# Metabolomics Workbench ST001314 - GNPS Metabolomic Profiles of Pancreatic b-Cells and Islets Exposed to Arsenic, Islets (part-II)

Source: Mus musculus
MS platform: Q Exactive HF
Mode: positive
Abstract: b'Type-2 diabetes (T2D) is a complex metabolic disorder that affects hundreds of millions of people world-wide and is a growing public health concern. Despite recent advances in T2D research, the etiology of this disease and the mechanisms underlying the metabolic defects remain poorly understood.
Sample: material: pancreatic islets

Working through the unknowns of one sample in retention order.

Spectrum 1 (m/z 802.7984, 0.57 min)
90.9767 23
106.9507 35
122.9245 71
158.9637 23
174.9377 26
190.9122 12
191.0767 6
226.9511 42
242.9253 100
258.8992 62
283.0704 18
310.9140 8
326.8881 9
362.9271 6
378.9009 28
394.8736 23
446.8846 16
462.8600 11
Likely salt cluster ion: C11H7O18F6Na8K2+.

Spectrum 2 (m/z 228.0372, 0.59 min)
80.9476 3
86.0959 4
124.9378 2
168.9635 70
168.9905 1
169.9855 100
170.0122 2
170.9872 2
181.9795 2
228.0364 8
Reads as inorganic or metal-containing ion.

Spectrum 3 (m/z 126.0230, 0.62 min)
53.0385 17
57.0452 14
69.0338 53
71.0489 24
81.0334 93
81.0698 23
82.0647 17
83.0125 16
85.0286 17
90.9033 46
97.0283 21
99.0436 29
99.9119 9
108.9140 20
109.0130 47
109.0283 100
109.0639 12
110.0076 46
Unassigned.

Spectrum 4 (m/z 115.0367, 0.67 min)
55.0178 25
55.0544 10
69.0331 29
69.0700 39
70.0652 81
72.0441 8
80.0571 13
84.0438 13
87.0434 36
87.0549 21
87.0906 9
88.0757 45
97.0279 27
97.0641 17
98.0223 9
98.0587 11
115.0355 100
Not annotated.

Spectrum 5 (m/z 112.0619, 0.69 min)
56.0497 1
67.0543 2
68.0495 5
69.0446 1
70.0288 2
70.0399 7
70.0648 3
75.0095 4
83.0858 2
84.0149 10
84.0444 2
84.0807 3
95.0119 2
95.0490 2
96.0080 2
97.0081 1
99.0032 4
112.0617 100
Tentative composition C3H6N5+. This spectrum alone may not be enough to confirm it.

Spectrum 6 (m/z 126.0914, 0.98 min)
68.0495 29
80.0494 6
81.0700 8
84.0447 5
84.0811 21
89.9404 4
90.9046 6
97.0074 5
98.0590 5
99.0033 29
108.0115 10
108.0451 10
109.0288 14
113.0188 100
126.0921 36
Tentative composition C7H12NO+. Much of the strong signal is not assigned to this ion.

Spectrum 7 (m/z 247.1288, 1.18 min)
55.0547 3
72.0807 100 C4H10N+
84.0438 3
84.9597 6
102.0549 4 C4H8NO2+
130.0501 7 C5H8NO3+
148.0603 50 C5H10NO4+
182.9073 5
183.9134 3
200.9164 8
214.9235 4
215.9153 2
218.9305 3
219.0166 2
219.0905 3
228.9102 18
232.9271 2
247.1286 30 C10H19N2O5+ (precursor)
Tentative composition C10H19N2O5+. This spectrum alone may not be enough to confirm it.
Ranked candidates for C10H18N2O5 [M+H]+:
  gamma-glutamylvaline, CC(C)C(NC(=O)CCC(N)C(=O)O)C(=O)O (14%)
  2-amino-5-[[(1S)-1-carboxybutyl]amino]-5-oxopentanoic acid, CCCC(NC(=O)CCC(N)C(=O)O)C(=O)O (9%)
  none of these (77%)

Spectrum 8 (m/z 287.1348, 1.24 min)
52.0748 2
70.0653 37 C4H8N+
87.0557 6 C3H7N2O+
127.0875 3
173.0920 100 C7H13N2O3+
174.0967 4
212.1058 3
268.9260 15
[M+H]+ of C11H18N4O5; probably NCC(=O)NCC(=O)N1CCCC1C(=O)NCC(=O)O or a near isomer. Class: Polypeptides.
Ranked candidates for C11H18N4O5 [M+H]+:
  NCC(=O)NCC(=O)N1CCCC1C(=O)NCC(=O)O (77%)
  none of these (23%)

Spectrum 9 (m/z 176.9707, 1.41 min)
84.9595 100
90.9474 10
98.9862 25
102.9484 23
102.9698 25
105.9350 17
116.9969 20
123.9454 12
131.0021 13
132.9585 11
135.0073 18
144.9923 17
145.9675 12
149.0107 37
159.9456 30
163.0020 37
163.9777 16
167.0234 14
Reads as inorganic or metal-containing ion.

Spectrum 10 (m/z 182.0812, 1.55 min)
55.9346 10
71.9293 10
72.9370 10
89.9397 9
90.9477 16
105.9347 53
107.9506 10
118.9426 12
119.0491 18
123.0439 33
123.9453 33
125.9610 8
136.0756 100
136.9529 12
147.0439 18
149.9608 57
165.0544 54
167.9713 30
C9H11NO3, seen as [M+H]+; assigned to Tyrosine, NC(Cc1ccc(O)cc1)C(=O)O. Much of the strong signal is not assigned to this ion.

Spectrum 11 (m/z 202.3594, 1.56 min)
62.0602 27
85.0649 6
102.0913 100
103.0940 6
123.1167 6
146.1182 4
No confident match or formula.

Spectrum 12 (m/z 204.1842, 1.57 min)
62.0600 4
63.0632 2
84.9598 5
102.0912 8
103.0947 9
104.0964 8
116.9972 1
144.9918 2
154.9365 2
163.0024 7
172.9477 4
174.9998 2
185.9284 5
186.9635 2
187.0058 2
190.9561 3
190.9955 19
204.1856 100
No annotation.

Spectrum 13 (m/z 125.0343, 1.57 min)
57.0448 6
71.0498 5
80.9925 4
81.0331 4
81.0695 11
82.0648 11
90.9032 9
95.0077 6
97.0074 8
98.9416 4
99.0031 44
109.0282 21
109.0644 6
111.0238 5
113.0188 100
Not annotated.

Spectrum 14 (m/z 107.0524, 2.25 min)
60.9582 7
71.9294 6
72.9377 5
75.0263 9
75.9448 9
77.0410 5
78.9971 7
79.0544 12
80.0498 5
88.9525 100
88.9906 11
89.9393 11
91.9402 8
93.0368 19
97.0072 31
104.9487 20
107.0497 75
Unknown.

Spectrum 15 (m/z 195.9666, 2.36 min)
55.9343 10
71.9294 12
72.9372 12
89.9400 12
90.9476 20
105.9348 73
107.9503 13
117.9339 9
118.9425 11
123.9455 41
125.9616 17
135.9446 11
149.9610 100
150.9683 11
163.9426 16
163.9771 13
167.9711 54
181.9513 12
Reads as inorganic or metal-containing ion.

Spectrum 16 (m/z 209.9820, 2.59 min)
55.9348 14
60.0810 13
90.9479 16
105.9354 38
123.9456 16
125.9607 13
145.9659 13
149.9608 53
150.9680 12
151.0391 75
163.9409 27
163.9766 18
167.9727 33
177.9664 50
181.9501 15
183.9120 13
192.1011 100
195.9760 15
Reads as inorganic or metal-containing ion.

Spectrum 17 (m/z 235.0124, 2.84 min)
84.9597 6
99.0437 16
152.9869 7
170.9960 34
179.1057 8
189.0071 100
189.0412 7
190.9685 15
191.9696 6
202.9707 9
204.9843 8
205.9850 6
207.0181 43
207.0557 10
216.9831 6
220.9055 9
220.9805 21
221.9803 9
Precursor loses CO to 207.0181, CH2O2 to 189.0071, CH2O2 + H2O to 170.9960.

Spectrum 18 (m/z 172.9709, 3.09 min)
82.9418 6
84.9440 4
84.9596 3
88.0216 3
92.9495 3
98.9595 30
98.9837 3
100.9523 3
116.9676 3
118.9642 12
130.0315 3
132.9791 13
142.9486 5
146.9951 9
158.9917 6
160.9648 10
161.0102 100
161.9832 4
Reads as inorganic or metal-containing ion.

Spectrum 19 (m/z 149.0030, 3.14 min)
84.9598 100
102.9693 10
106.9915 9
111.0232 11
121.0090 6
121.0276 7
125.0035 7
Likely calcium adduct ion: CaC5H5N2O+.

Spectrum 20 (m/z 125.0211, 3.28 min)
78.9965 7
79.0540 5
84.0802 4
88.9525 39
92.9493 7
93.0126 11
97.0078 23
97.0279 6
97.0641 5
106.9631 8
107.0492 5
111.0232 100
No annotation.

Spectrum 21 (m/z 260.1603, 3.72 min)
83.0603 23 C4H7N2+
84.0444 27 C4H6NO+
86.0963 28 C5H12N+
101.0707 8 C4H9N2O+
132.1017 39 C6H14NO2+
183.9119 35
185.9286 5
196.1447 10 C10H18N3O+
197.1282 45 C10H17N2O2+
201.9221 15
203.9392 11
213.9230 21
227.9380 34
231.9324 6
242.1494 100 C11H20N3O3+
242.9288 13
243.1337 54 C11H19N2O4+
260.1619 5 C11H22N3O4+ (precursor)
Likely formula C11H21N3O4 ([M+H]+, ion C11H22N3O4+). Class: Carboxylic acids and derivatives.

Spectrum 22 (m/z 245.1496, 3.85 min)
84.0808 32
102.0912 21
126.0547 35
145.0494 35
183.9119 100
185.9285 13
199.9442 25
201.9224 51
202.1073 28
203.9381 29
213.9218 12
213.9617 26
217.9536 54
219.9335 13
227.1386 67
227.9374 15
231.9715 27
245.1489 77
Precursor loses H2O to 227.1386.

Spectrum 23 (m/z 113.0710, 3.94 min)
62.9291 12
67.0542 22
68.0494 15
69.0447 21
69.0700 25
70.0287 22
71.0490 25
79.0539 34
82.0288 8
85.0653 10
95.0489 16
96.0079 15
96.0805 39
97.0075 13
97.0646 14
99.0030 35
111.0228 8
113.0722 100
Likely formula C5H8N2O ([M+H]+, ion C5H9N2O+).

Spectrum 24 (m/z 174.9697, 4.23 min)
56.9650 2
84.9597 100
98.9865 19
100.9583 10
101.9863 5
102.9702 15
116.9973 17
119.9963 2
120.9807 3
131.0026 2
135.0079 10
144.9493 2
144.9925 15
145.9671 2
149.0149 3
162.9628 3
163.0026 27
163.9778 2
Reads as inorganic or metal-containing ion.

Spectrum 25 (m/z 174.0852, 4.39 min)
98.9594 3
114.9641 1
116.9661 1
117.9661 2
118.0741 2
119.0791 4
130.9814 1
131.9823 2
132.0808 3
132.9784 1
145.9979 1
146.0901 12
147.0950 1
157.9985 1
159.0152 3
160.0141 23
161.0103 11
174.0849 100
Precursor loses CO to 146.0901.
